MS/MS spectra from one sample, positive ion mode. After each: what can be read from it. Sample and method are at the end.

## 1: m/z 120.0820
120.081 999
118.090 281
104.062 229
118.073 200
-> Ion formula probably C8H10N+. Possibly formed in the source. tR 0.8 min.

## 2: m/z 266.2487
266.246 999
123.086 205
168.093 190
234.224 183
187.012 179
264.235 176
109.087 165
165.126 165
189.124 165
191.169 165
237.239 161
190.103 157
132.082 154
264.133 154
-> Ion formula probably C17H32NO+. Another ion of the same compound would help confirm this. Much of the strong signal is not assigned to this ion. tR 4.7 min.

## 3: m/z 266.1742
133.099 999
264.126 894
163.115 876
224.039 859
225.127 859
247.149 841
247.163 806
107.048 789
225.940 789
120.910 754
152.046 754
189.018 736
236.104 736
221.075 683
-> Ion formula probably C13H25NNaO3+. Another ion of the same compound would help confirm this. Much of the strong signal is not assigned to this ion. tR 4.2 min.

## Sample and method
Organism or sample type: Homo sapiens
Instrument: maXis
Preparation in this study: Skin swabs extracted in 50% ethanol, analysed by LC-MS/MS on a Bruker maXis qTOF.
This injection: material: facial skin swab; time: day 5
Project: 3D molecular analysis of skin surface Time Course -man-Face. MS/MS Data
